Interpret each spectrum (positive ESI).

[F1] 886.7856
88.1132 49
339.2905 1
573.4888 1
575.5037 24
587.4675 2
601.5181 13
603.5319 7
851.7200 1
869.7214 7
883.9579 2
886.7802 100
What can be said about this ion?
Composition C56H104NO6+; not identified further. Retention 9.7 min.

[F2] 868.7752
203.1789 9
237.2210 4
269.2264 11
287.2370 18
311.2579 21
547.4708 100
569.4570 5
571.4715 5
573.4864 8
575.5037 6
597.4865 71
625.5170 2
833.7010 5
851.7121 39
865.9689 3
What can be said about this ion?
Ion formula probably C56H102NO5+. Retention 9.8 min.
Annotated peaks: m/z 597.4865 C39H65O4+; m/z 575.5037 C37H67O4+; m/z 573.4864 C37H65O4+; m/z 571.4715 C37H63O4+; m/z 569.4570 C37H61O4+; m/z 547.4708 C35H63O4+; m/z 311.2579 C19H35O3+; m/z 287.2370 C20H31O+; m/z 269.2264 C20H29+; m/z 237.2210 C16H29O+; m/z 203.1789 C15H23+

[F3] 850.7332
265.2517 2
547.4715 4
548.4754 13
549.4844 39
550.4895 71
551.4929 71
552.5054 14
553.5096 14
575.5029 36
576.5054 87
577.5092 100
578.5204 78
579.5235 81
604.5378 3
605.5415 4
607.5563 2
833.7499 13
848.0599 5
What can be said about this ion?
Ion formula probably C55H96NO5+. Confidence 0.59. Retention 10.3 min.
Annotated peaks: m/z 577.5092 C36H67NO4+•; m/z 575.5029 C37H67O4+; m/z 549.4844 C35H65O4+; m/z 547.4715 C35H63O4+

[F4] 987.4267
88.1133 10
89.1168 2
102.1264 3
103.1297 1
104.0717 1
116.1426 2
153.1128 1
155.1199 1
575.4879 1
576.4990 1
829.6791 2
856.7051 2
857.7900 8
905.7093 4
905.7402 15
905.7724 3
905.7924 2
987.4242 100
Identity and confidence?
Small ions: 153.1128 C7H13N4+, 116.1426 C7H18N+. Retention 10.5 min.

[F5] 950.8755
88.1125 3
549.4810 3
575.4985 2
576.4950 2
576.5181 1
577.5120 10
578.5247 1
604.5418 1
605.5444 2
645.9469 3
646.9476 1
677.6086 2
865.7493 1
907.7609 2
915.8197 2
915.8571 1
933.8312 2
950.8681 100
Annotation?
Small ions: 88.1125 C5H14N+. Retention 10.7 min.

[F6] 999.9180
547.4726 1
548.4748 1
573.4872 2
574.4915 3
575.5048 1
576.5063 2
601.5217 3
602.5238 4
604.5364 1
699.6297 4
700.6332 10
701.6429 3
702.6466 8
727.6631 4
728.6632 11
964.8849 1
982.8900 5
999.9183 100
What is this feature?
Ion formula probably C64H120NO6+. Retention 11.2 min.

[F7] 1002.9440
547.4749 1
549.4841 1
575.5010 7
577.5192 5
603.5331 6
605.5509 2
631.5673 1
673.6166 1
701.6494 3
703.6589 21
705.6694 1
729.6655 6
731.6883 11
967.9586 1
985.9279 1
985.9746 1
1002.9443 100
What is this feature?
Composition C64H124NO6+; not identified further. This scan alone may not settle the call. Confidence 0.94. Retention 11.7 min.
Annotated peaks: m/z 1002.9443 C64H124NO6+ precursor; m/z 731.6883 C48H91O4+; m/z 729.6655 C47H87NO4+•; m/z 703.6589 C46H87O4+; m/z 605.5509 C39H73O4+; m/z 603.5331 C39H71O4+; m/z 577.5192 C37H69O4+; m/z 575.5010 C37H67O4+

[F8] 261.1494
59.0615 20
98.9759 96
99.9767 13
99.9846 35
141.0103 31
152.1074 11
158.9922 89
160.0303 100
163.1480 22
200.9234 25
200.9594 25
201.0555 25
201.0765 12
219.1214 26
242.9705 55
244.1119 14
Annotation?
Small ions: 163.1480 C12H19+, 152.1074 C9H14NO+. Retention 11.7 min.

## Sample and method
Organism or sample type: Aedes albopictus
Treatment: short day photoperiod (8h light:16h dark), diapause
Material: eggs
Time: 11 days post-oviposition
Method: QTOF positive mode
Title: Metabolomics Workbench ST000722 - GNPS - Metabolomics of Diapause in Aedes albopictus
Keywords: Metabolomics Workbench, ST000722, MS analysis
